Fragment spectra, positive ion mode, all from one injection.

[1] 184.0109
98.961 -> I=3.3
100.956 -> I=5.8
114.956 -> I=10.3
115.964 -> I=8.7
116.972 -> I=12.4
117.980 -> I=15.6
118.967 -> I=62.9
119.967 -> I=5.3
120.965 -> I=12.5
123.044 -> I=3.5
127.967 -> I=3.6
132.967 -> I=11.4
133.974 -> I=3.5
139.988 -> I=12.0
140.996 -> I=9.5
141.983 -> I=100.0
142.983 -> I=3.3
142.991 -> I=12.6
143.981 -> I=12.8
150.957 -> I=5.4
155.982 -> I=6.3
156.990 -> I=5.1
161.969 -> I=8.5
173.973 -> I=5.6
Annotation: Likely inorganic or metal-containing ion. (p = 0.80). RT 551 s.

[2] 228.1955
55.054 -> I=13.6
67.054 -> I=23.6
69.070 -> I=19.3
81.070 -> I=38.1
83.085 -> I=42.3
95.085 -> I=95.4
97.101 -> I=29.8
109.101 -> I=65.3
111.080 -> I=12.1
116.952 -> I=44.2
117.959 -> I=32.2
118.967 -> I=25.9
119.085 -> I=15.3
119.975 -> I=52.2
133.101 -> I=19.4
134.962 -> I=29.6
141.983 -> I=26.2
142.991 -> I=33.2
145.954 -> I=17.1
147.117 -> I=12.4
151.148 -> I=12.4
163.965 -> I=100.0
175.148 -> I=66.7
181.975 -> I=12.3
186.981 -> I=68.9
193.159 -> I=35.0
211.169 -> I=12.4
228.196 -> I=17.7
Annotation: Composition C13H26NO2+; not identified further. (p = 0.99). RT 557 s.
Peak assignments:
228.196 C13H26NO2+ precursor
211.169 C13H23O2+ (loss of NH3)
193.159 C13H21O+ (loss of H2O + NH3)
175.148 C13H19+ (loss of 2 H2O + NH3)
151.148 C11H19+ (loss of C2H7NO2)
147.117 C11H15+ (loss of C2H11NO2)
133.101 C10H13+ (loss of C3H13NO2)
119.085 C9H11+
111.080 C7H11O+
109.101 C8H13+
97.101 C7H13+
95.085 C7H11+
83.085 C6H11+
81.070 C6H9+
69.070 C5H9+
67.054 C5H7+
55.054 C4H7+

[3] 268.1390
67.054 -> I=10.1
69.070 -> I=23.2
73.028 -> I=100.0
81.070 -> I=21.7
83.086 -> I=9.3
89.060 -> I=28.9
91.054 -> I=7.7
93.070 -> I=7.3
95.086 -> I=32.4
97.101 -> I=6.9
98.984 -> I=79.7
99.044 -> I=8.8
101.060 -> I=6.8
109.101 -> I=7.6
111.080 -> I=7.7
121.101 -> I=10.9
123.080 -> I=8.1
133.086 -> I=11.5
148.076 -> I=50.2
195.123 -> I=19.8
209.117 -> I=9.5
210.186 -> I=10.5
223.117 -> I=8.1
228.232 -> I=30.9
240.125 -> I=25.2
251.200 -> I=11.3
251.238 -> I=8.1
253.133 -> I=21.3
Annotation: Ion formula probably C10H22NO7+. The call may need more than this one scan. (p = 0.82). RT 597 s.
Peak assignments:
223.117 C9H19O6+ (loss of CH3NO)
195.123 C8H19O5+ (loss of C2H3NO2)
133.086 C6H13O3+
123.080 C8H11O+
121.101 C9H13+
111.080 C7H11O+
109.101 C8H13+
101.060 C5H9O2+
99.044 C5H7O2+
97.101 C7H13+
95.086 C7H11+
93.070 C7H9+
91.054 C7H7+
89.060 C4H9O2+
83.086 C6H11+
81.070 C6H9+
73.028 C3H5O2+
69.070 C5H9+
67.054 C5H7+

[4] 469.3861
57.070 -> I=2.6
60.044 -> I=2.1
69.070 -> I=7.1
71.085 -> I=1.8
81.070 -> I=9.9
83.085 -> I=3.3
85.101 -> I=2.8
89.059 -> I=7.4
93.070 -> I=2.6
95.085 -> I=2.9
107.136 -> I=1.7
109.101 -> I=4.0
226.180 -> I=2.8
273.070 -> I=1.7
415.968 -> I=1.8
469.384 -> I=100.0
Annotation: Ion C26H54NaO5+, likely [M+Na]+ of C26H54O5; structure open. Another ion of the same compound would help confirm this. (p = 0.80). RT 572 s.
Peak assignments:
469.384 C26H54NaO5+ precursor
109.101 C8H13+
95.085 C7H11+
93.070 C7H9+
85.101 C6H13+
83.085 C6H11+
81.070 C6H9+
71.085 C5H11+
69.070 C5H9+
57.070 C4H9+

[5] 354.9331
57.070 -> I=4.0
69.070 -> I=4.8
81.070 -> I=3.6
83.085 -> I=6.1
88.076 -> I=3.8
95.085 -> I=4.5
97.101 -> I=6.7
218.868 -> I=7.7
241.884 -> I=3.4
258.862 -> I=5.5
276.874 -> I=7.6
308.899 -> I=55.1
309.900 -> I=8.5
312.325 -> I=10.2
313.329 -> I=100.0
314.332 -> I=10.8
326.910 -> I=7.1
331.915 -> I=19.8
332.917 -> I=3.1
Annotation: By mass alone: 97.101 C7H13+, 83.085 C6H11+. RT 554 s.

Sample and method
Instrument: Q Exactive
Run type: blank
Method: C18 positive ESI Q Exactive Plus
Data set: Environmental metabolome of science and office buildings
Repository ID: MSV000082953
